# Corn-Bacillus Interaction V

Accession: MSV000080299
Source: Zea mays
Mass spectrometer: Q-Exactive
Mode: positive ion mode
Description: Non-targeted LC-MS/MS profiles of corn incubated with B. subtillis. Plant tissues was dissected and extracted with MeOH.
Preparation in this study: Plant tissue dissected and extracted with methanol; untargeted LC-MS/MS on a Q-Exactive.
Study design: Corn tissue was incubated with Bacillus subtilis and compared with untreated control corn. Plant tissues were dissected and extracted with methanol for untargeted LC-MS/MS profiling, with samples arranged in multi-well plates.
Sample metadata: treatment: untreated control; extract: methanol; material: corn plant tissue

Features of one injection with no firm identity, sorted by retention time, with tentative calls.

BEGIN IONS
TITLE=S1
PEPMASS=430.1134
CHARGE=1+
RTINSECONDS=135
314.0654 100 C16H12NO6+
299.0547 26 C16H11O6+
368.0769 26 C19H14NO7+ (loss of C2H6O2)
329.0655 25 C17H13O7+
86.0602 24 C4H8NO+
315.0693 21
327.0495 9 C17H11O7+
369.0806 7
300.0587 5
430.1166 5 precursor
330.0691 5
311.0544 5 C17H11O6+
353.0662 4 C19H13O7+ (loss of C2H7NO2)
323.0549 4 C18H11O6+
END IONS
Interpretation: Ion C21H20NO9+, likely [M+H]+ of C21H19NO9; structure open.

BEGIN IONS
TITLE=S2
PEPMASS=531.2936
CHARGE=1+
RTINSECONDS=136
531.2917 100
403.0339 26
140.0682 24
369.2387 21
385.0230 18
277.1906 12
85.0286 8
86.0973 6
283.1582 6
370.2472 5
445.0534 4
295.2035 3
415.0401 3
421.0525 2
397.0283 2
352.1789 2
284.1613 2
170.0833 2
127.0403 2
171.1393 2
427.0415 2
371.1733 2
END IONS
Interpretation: Precursor loses C6H10O5 to 369.2387. Fragments with one fitting formula: 86.0973 C5H12N+, 85.0286 C4H5O2+. Often a marker: 86.0973 (leucine or isoleucine immonium); isomers are possible.

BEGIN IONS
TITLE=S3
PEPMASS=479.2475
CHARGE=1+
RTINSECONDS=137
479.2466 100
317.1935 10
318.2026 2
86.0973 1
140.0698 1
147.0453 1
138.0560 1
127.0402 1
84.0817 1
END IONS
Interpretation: Precursor loses C6H10O5 to 317.1935. Fragments with one fitting formula: 138.0560 C7H8NO2+, 86.0973 C5H12N+, 84.0817 C5H10N+.

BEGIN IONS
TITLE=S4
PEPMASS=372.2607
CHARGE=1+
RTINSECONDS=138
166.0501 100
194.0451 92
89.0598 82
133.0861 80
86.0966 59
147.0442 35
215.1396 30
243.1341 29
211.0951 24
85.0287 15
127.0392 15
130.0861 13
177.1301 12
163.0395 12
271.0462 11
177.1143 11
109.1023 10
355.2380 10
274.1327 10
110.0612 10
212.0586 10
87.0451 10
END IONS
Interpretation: Tentative composition C16H38NO8+. A better scan would help confirm this.

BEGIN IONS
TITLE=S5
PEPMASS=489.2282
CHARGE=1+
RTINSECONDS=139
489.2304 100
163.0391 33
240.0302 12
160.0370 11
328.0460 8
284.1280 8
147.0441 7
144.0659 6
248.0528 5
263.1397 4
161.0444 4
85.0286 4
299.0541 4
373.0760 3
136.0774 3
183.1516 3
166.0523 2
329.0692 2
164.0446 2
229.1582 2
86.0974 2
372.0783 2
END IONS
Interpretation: Fragments with one fitting formula: 144.0659 C6H10NO3+, 86.0974 C5H12N+, 85.0286 C4H5O2+.

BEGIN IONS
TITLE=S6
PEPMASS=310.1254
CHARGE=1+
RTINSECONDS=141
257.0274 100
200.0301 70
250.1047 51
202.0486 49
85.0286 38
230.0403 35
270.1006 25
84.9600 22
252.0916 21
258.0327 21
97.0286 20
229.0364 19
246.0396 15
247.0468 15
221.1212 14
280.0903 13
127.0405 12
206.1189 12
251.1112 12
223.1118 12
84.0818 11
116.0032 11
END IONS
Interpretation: Precursor loses C2H4O2 to 250.1047. Fragments with one fitting formula: 85.0286 C4H5O2+, 84.0818 C5H10N+.

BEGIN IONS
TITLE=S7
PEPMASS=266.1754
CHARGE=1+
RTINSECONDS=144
166.0501 100 C8H8NO3+
266.1750 61 precursor
164.0706 39 C9H10NO2+
87.0806 31 C5H11O+
234.1491 25 C14H20NO2+ (loss of CH4O)
180.1021 25 C10H14NO2+ (loss of C5H10O)
163.0756 11 C10H11O2+
123.0443 8 C7H7O2+
217.1225 8 C14H17O2+ (loss of CH7NO)
95.0492 6 C6H7O+
167.0533 6
110.0602 6 C6H8NO+
122.0601 5 C7H8NO+
145.0648 5 C10H9O+
194.0446 5
161.0597 5
138.0552 5 C7H8NO2+
208.1330 5 C12H18NO2+ (loss of C3H6O)
165.0743 5
235.1524 5
END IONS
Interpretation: Ion C15H24NO3+, likely [M+H]+ of C15H23NO3; structure open.

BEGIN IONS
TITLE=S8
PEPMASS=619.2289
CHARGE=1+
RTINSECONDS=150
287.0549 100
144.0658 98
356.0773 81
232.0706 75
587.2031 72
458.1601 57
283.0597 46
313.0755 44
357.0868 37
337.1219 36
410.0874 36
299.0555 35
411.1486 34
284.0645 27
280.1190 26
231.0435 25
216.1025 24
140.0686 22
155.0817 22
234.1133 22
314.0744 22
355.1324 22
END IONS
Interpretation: Precursor loses CH4O to 587.2031. Fragments with one fitting formula: 144.0658 C6H10NO3+.

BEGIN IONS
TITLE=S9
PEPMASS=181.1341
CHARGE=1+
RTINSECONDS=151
83.0494 100 C5H7O+ (loss of C5H10N2)
113.9639 33
154.1228 30 C9H16NO+ (loss of HCN)
131.9744 15
100.0758 12 C5H10NO+ (loss of C5H7N)
159.9694 9
141.9589 8
84.0527 7
163.0392 5
155.1268 4
END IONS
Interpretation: Ion C10H17N2O+, likely [M+H]+ of C10H16N2O; structure open.

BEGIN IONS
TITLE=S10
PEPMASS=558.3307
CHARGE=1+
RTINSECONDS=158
360.1924 100 C19H26N3O4+
263.1391 78 C14H19N2O3+
361.1953 26
264.1422 13
126.0550 9 C6H8NO2+
171.1495 7 C9H19N2O+
195.1131 7 C10H15N2O2+
98.0602 6 C5H8NO+
END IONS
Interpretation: [M+H]+ of C29H43N5O6; probably CC(C)C(N)C(=O)NC(C(=O)N1CCCC1C(=O)N1CCCC1C(=O)NC(Cc1ccccc1)C(=O)O)C(C)C or a near isomer. Likely class: Polypeptides.
Ranked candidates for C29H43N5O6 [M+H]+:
CC(C)C(N)C(=O)NC(C(=O)N1CCCC1C(=O)N1CCCC1C(=O)NC(Cc1ccccc1)C(=O)O)C(C)C (0.78)
none of these (0.22)

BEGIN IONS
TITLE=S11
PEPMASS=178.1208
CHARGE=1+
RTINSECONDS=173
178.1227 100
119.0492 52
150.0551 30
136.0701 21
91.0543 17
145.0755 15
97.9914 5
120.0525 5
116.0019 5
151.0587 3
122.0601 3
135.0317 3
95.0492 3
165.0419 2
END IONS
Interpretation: Fragments with one fitting formula: 91.0543 C7H7+. Often a marker: 91.0543 (benzyl or tropylium); isomers are possible.

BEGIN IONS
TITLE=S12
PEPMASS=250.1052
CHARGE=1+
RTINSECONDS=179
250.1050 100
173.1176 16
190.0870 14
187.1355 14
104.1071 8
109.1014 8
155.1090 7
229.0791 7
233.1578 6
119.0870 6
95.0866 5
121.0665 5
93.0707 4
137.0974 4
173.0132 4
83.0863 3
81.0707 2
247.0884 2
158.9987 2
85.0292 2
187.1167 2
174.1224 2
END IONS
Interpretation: Composition C11H17NNaO4+; not identified further. This ion alone may not settle the call.

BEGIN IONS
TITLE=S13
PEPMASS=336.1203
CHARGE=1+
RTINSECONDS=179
336.1195 100 precursor
85.0285 33 C4H5O2+
121.0661 13
218.1208 12
83.0498 9 C5H7O+
84.0451 9 C4H6NO+
166.0511 8
129.0558 6 C7H8NNa+•
138.0564 6
329.0690 6
213.0412 5
105.0709 5 C8H9+
318.2098 4
81.0705 4 C6H9+
107.0861 4 C8H11+
123.0815 4 C8H11O+ (piece *CCc1ccc(O)cc1)
177.0561 4 C11H8NNa+•
110.0610 4 C6H8NO+
87.0449 4 C4H7O2+
232.9314 3
122.0612 3
169.0368 3 C7H7NO4+•
END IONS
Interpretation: Likely feruloyltyramine, COc1cc(C=CC(=O)NCCc2ccc(O)cc2)ccc1O (C18H19NO4, [M+Na]+). This ion alone may not settle the call.

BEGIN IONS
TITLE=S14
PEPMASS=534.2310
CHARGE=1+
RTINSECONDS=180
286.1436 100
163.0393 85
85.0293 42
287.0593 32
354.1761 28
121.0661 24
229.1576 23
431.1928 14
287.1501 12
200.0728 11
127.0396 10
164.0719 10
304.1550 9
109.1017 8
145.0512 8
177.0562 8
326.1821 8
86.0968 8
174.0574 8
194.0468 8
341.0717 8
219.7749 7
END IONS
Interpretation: Fragments with one fitting formula: 127.0396 C6H7O3+, 109.1017 C8H13+, 86.0968 C5H12N+, 85.0293 C4H5O2+.

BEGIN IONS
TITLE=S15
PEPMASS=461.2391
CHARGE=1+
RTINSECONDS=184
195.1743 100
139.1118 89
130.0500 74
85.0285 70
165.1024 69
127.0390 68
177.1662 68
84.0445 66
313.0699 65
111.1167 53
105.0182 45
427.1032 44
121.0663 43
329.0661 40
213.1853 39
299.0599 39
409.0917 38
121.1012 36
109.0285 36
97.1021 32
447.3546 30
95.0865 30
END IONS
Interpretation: Ion C22H37O10+, likely [M+H]+ of C22H36O10; structure open.

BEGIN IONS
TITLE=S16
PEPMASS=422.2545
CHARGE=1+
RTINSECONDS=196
422.2534 100 precursor
404.2440 26 C23H34NO5+ (loss of H2O)
346.2020 23 C20H28NO4+ (loss of C3H8O2)
164.0731 20
237.1527 10
234.1126 9 C13H16NO3+
405.2490 9
372.2248 9
95.0493 8 C6H7O+
225.1124 7 C12H17O4+
121.0664 6
378.2703 5
93.0709 5 C7H9+
165.0933 5
390.2344 5
347.2108 5 C20H29NO4+•
95.0866 4 C7H11+
137.0615 4
81.0707 2 C6H9+
201.1306 2
105.0709 2 C8H9+
107.0863 2 C8H11+
END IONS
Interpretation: Tentative composition C23H36NO6+.

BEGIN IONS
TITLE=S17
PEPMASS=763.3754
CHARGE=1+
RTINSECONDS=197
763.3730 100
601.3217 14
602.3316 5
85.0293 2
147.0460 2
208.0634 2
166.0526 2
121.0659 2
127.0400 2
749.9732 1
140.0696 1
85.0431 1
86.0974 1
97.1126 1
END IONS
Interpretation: Precursor loses C6H10O5 to 601.3217. Fragments with one fitting formula: 127.0400 C6H7O3+, 121.0659 C8H9O+, 86.0974 C5H12N+, 85.0293 C4H5O2+.

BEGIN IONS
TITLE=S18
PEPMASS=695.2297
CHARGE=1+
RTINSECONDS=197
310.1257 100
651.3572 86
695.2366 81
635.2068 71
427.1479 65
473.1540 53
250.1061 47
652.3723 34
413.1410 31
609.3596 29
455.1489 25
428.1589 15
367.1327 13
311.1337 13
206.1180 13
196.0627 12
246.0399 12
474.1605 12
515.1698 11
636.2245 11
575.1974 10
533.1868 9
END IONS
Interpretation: Precursor loses C2H4O2 to 635.2068.

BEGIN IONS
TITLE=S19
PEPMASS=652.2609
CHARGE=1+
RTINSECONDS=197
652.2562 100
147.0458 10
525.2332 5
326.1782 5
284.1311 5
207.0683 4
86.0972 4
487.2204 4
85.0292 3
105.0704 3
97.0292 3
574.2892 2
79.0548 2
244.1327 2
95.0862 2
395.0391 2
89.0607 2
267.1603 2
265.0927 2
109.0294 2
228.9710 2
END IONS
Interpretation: Fragments with one fitting formula: 109.0294 C6H5O2+, 105.0704 C8H9+, 97.0292 C5H5O2+, 95.0862 C7H11+, 89.0607 C4H9O2+, 86.0972 C5H12N+, 85.0292 C4H5O2+, 79.0548 C6H7+. Often a marker: 89.0607 (polyethylene glycol unit), 86.0972 (leucine or isoleucine immonium); isomers are possible.

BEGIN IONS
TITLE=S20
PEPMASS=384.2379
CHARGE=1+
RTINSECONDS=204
146.0813 100 C6H12NO3+
100.0758 84 C5H10NO+
196.1331 24 C11H18NO2+
214.1441 24 C11H20NO3+
260.1491 21 C12H22NO5+
211.1333 17 C12H19O3+
291.1952 16 C18H27O3+ (loss of C2H7NO3)
228.1597 16 C12H22NO3+
81.0701 15 C6H9+
125.0964 9 C8H13O+
95.0857 9 C7H11+
121.0649 9 C8H9O+
292.2313 8
147.0851 8
193.1221 8 C12H17O2+
186.1128 7 C9H16NO3+
95.0493 7 C6H7O+
83.0858 7 C6H11+
93.0700 7 C7H9+
249.1485 7 C15H21O3+
97.1014 7 C7H13+
102.0551 7 C4H8NO2+
END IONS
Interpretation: Tentative composition C20H34NO6+.

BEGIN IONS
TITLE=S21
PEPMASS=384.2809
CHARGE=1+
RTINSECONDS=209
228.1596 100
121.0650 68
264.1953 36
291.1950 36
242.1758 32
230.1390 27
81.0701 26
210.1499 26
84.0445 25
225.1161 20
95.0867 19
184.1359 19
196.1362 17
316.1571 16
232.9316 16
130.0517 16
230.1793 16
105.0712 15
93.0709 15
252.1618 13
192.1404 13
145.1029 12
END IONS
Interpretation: Fragments with one fitting formula: 93.0709 C7H9+, 84.0445 C4H6NO+, 81.0701 C6H9+. Often a marker: 84.0445 (glutamate or glutamine fragment); isomers are possible.

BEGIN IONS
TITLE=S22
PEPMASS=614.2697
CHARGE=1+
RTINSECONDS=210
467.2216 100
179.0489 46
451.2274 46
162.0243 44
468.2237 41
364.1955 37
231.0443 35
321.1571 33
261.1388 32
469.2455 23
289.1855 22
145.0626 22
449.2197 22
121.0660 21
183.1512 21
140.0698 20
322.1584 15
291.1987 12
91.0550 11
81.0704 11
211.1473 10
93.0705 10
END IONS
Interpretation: Fragments with one fitting formula: 93.0705 C7H9+, 91.0550 C7H7+, 81.0704 C6H9+.
